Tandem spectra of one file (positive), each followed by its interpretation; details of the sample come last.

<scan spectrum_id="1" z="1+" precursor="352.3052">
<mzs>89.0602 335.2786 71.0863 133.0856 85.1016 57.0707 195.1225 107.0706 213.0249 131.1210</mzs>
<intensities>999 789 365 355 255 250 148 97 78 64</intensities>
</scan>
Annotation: Main product ions: 195.1225 C8H19O5+, 107.0706 C4H11O3+, 85.1016 C6H13+, 71.0863 C5H11+, 57.0707 C4H9+. Tentatively 2-[2-[2-(2-decoxyethoxy)ethoxy]ethoxy]ethanol, CCCCCCCCCCOCCOCCOCCOCCO or a related isomer (C18H38O5, [M+NH4]+). Class: Organooxygen compounds. RT 1982 s.
Chance of each structure for C18H38O5 [M+NH4]+: 2-[2-[2-(2-decoxyethoxy)ethoxy]ethoxy]ethanol, CCCCCCCCCCOCCOCCOCCOCCO (0.60); 2-[2-[2-[2-(8-methylnonoxy)ethoxy]ethoxy]ethoxy]ethanol, CC(C)CCCCCCCOCCOCCOCCOCCO (0.07); something else (0.33)

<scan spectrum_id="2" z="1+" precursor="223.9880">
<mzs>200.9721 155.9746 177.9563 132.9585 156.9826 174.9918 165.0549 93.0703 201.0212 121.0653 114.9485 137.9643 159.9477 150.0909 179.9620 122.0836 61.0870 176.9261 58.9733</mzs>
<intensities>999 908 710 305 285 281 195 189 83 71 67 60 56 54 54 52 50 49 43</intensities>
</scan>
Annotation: Reads as inorganic or metal-containing ion. RT 2024 s.

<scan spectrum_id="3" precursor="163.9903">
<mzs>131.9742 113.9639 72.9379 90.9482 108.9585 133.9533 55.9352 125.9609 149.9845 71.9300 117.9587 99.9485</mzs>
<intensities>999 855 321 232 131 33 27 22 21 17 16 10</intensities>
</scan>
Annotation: Reads as inorganic or metal-containing ion. RT 1960 s.

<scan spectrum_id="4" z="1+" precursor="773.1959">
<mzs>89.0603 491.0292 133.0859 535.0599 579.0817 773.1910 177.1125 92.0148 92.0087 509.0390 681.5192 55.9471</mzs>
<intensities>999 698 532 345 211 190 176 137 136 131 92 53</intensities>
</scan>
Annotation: By mass alone: 133.0859 C6H13O3+, 89.0603 C4H9O2+. Formula: undetermined. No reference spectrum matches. RT 2075 s.

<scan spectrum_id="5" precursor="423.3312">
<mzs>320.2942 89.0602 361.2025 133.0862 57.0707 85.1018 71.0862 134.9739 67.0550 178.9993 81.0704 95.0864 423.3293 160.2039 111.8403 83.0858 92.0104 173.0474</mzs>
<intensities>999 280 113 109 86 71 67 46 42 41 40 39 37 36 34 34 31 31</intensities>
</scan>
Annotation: By mass alone: 133.0862 C6H13O3+, 89.0602 C4H9O2+, 85.1018 C6H13+. Formula: undetermined. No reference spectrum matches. RT 1976 s.

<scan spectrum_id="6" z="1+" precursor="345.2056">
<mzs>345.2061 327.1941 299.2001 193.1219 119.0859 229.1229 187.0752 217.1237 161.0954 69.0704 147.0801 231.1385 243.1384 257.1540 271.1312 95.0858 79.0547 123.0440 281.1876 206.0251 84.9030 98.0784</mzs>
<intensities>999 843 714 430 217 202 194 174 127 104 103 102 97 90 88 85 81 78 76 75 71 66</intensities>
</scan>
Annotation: Fragments: 193.1219 C12H17O2+, 119.0859 C9H11+. [M+H]+ of C21H28O4; best candidate, uncertain: 11-Nor-9-carboxy-.DELTA.9-THC, CCCCCc1cc(O)c2c(c1)OC(C)(C)C1CCC(C(=O)O)=CC21. Class: Benzopyrans. RT 1970 s.
Chance of each structure for C21H28O4 [M+H]+: 11-Nor-9-carboxy-.DELTA.9-THC, CCCCCc1cc(O)c2c(c1)OC(C)(C)C1CCC(C(=O)O)=CC21 (0.61); C=C(C)C1CCC(C(=O)O)=CC1c1c(O)cc(CCCCC)cc1O (0.08); something else (0.31)

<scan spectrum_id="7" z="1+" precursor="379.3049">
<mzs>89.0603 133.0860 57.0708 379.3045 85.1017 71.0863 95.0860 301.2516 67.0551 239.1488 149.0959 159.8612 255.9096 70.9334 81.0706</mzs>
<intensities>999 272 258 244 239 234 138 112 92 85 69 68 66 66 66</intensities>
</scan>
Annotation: Main product ions: 133.0860 C6H13O3+, 89.0603 C4H9O2+, 85.1017 C6H13+, 57.0708 C4H9+. Tentatively 2-[2-[2-[2-(2-decoxyethoxy)ethoxy]ethoxy]ethoxy]ethanol, CCCCCCCCCCOCCOCCOCCOCCOCCO or a related isomer (C20H42O6, [M+H]+). Class: Organooxygen compounds. RT 1979 s.
Chance of each structure for C20H42O6 [M+H]+: 2-[2-[2-[2-(2-decoxyethoxy)ethoxy]ethoxy]ethoxy]ethanol, CCCCCCCCCCOCCOCCOCCOCCOCCO (0.59); CCCCCCC(C)CCOCCOCCOCCOCCOCCO (0.03); something else (0.38)

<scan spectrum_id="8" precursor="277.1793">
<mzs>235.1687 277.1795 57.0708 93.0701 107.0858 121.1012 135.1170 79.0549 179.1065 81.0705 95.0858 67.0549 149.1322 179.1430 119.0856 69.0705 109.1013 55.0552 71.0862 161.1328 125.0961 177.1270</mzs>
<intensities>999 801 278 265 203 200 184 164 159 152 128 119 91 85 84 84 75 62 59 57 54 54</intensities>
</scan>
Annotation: Precursor loses C2H2O to 235.1687. Fragment formulas: 135.1170 C10H15+, 121.1012 C9H13+, 107.0858 C8H11+, 93.0701 C7H9+, 79.0549 C6H7+, 57.0708 C4H9+. Ion formula C17H25O3+; adduct and structure open. RT 2020 s.

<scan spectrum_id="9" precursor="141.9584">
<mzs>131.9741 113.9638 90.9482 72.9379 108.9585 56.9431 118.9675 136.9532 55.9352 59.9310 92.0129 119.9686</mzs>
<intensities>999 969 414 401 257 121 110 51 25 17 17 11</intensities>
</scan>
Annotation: Reads as inorganic or metal-containing ion. RT 2048 s.

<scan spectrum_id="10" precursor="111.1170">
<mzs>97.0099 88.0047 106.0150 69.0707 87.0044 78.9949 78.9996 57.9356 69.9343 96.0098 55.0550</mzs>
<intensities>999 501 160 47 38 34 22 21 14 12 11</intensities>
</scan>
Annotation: Tentative composition C8H15+. This spectrum alone may not be enough to confirm it. Much of the strong signal is not assigned to this ion. RT 2043 s.

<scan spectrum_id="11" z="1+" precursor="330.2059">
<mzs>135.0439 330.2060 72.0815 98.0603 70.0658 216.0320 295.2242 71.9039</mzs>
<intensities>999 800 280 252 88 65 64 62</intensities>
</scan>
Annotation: Assigned ions: 135.0439 C8H7O2+, 98.0603 C5H8NO+, 72.0815 C4H10N+. [M+H]+ of C20H27NO3; best candidate, uncertain: Piperamide-C9:1, O=C(CCCCCCC=Cc1ccc2c(c1)OCO2)N1CCCC1. Class: Benzodioxoles. RT 1952 s.
Chance of each structure for C20H27NO3 [M+H]+: Piperamide-C9:1, O=C(CCCCCCC=Cc1ccc2c(c1)OCO2)N1CCCC1 (0.63); something else (0.37)

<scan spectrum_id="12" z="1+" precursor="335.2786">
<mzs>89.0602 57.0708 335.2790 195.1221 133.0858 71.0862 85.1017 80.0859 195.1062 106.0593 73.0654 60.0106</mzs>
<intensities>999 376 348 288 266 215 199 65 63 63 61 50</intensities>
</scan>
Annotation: Fragments: 71.0862 C5H11+, 57.0708 C4H9+. Tentatively 2-[2-[2-(2-decoxyethoxy)ethoxy]ethoxy]ethanol, CCCCCCCCCCOCCOCCOCCOCCO or a related isomer (C18H38O5, [M+H]+). Class: Organooxygen compounds. RT 1991 s.
Chance of each structure for C18H38O5 [M+H]+: 2-[2-[2-(2-decoxyethoxy)ethoxy]ethoxy]ethanol, CCCCCCCCCCOCCOCCOCCOCCO (0.69); something else (0.31)

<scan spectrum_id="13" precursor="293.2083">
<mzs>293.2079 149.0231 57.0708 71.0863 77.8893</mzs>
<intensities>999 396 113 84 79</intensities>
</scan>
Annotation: Tentative composition C16H30NaO3+. This ion alone may not settle the call. RT 1975 s.

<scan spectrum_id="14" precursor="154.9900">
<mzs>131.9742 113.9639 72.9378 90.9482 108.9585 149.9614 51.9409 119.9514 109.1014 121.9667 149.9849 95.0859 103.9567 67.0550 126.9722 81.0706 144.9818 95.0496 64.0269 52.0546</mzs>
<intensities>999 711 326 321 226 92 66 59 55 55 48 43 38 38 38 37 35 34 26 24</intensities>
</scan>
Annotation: Reads as inorganic or metal-containing ion. RT 2079 s.

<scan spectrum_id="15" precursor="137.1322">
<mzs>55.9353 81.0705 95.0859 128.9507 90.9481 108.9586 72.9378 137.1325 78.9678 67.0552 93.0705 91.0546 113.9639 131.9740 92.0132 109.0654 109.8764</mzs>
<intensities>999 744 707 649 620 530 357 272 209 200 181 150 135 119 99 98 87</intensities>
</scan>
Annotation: Precursor loses C3H6 to 95.0859, C4H8 to 81.0705. Peaks explained: 95.0859 C7H11+, 93.0705 C7H9+, 81.0705 C6H9+, 67.0552 C5H7+. Tentative composition C10H17+. RT 2027 s.

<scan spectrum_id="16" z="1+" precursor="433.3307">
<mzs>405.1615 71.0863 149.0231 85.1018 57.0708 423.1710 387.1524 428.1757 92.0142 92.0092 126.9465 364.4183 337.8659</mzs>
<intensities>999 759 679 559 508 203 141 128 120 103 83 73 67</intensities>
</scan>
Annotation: Ion formula C27H45O4+; adduct and structure open. Class: Benzene and substituted derivatives. A better scan would help confirm this. RT 2080 s.

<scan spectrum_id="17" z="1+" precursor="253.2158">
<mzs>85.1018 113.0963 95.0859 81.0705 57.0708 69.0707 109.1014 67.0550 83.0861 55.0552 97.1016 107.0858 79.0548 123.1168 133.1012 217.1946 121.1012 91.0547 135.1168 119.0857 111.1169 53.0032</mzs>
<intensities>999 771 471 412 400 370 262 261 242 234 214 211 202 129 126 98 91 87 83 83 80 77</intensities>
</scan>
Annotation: Peaks explained: 113.0963 C7H13O+, 95.0859 C7H11+, 85.1018 C6H13+, 81.0705 C6H9+. [M+H-H2O]+ of C16H30O3; best candidate, uncertain: 10-keto palmitic acid, CCCCCCC(=O)CCCCCCCCC(=O)O. RT 1984 s.
Chance of each structure for C16H30O3 [M+H-H2O]+: 10-keto palmitic acid, CCCCCCC(=O)CCCCCCCCC(=O)O (0.58); something else (0.42)

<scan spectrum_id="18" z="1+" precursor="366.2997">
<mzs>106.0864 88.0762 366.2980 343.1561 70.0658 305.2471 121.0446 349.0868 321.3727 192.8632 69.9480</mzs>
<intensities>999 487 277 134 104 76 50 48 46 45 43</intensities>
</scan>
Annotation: Peaks explained: 106.0864 C4H12NO2+, 88.0762 C4H10NO+, 70.0658 C4H8N+. Tentatively the lipid FA 18:3 amide of diethanolamine (C22H39NO3, [M+H]+). RT 2009 s.

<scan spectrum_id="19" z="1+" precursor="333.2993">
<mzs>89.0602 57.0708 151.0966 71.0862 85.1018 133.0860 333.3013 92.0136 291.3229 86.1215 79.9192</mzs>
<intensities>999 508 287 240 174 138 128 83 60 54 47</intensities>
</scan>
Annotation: Peaks explained: 151.0966 C6H15O4+, 71.0862 C5H11+, 57.0708 C4H9+. Tentatively 2-[2-(2-tridecoxyethoxy)ethoxy]ethanol, CCCCCCCCCCCCCOCCOCCOCCO or a related isomer (C19H40O4, [M+H]+). RT 2004 s.
Chance of each structure for C19H40O4 [M+H]+: 2-[2-(2-tridecoxyethoxy)ethoxy]ethanol, CCCCCCCCCCCCCOCCOCCOCCO (0.64); 2-[2-[2-(11-methyldodecoxy)ethoxy]ethoxy]ethanol, CC(C)CCCCCCCCCCOCCOCCOCCO (0.04); something else (0.32)

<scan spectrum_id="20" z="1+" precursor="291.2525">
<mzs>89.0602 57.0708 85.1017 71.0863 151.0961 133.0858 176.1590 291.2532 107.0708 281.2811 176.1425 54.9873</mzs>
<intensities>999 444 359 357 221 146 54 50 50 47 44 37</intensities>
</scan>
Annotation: Tentatively 2-[2-(2-decoxyethoxy)ethoxy]ethanol, CCCCCCCCCCOCCOCCOCCO or a related isomer (C16H34O4, [M+H]+). Class: Organooxygen compounds. RT 1990 s.
Chance of each structure for C16H34O4 [M+H]+: 2-[2-(2-decoxyethoxy)ethoxy]ethanol, CCCCCCCCCCOCCOCCOCCO (0.53); 2-[2-(2-decan-2-yloxyethoxy)ethoxy]ethanol, CCCCCCCCC(C)OCCOCCOCCO (0.04); something else (0.43)

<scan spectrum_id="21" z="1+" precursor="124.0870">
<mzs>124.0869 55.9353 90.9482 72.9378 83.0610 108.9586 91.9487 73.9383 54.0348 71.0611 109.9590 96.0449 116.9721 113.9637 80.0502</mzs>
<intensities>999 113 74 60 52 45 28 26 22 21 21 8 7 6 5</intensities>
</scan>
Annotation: Reads as inorganic or metal-containing ion. RT 1983 s.

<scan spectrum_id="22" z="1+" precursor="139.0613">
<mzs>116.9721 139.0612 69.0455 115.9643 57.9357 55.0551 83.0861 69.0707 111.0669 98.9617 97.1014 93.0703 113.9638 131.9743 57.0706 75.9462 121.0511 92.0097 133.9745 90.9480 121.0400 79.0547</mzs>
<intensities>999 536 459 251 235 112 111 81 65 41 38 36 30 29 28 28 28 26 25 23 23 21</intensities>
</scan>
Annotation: By mass alone: 111.0669 C4H7N4+. Formula: undetermined. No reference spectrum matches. RT 2012 s.

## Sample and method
Mass spectrometer: Q Exactive
Sample: material: sewage sludge; method: iterative inclusion list acquisition
Dataset: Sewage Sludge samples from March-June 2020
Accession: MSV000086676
